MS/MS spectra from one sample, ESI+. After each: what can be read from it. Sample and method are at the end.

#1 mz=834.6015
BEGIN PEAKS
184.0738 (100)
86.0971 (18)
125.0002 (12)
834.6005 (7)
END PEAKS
Lipid PC 40:6 (C48H84NO8P, [M+H]+); chains and positions are not fixed. This scan alone may not settle the call. Eluted at 8.7 min.
Annotated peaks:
- m/z 86.0971 C5H12N+
- m/z 125.0002 C2H6O4P+
- m/z 184.0738 C5H15NO4P+
- m/z 834.6005 C48H85NO8P+ (precursor)

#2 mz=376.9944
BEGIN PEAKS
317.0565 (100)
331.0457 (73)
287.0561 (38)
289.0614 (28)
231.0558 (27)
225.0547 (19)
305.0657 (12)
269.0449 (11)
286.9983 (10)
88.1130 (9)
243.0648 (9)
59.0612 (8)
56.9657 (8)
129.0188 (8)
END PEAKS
Fragments with one fitting formula: 88.1130 C5H14N+, 59.0612 C2H7N2+. Formula: undetermined. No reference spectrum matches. Eluted at 0.6 min.

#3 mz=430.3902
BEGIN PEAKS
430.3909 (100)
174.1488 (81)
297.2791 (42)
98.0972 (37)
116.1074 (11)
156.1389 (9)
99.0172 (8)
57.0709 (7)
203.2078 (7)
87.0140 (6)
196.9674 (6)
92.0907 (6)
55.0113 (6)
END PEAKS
Likely formula C25H51NO4 ([M+H]+, ion C25H52NO4+). Likely class: Fatty Acyls. This scan alone may not settle the call. Eluted at 3.3 min.
Annotated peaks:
- m/z 57.0709 C4H9+
- m/z 98.0972 C6H12N+
- m/z 116.1074 C6H14NO+
- m/z 156.1389 C9H18NO+
- m/z 174.1488 C9H20NO2+
- m/z 297.2791 C19H37O2+
- m/z 430.3909 C25H52NO4+ (precursor)
Structure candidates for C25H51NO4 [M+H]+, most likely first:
- CCCCCCCCCCCCCCCC(=O)OC(C)CN(CC(C)O)CC(C)O (in silico): 0.17
- none of these: 0.83

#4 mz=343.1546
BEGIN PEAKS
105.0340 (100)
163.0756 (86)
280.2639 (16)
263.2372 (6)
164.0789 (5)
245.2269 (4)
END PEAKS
Tentatively Di(propylene glycol) dibenzoate, CC(COCC(C)OC(=O)c1ccccc1)OC(=O)c1ccccc1 (C20H22O5, [M+H]+). Eluted at 1.1 min.
Annotated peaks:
- m/z 105.0340 C7H5O+
- m/z 163.0756 C10H11O2+
Structure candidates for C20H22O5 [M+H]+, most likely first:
- Di(propylene glycol) dibenzoate, CC(COCC(C)OC(=O)c1ccccc1)OC(=O)c1ccccc1: 0.59
- 2-(2-benzoyloxypropoxy)propyl benzoate, CC(COC(=O)c1ccccc1)OCC(C)OC(=O)c1ccccc1: 0.11
- 3-(3-benzoyloxypropoxy)propyl benzoate, O=C(OCCCOCCCOC(=O)c1ccccc1)c1ccccc1: 0.10
- 2-(1-benzoyloxypropan-2-yloxy)propyl benzoate, CC(COC(=O)c1ccccc1)OC(C)COC(=O)c1ccccc1: 0.09
- none of these: 0.11

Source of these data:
Source: Homo sapiens
This injection: method: positive mode (ESI+); material: plasma; extract: chloroform/methanol (2:1)
Title: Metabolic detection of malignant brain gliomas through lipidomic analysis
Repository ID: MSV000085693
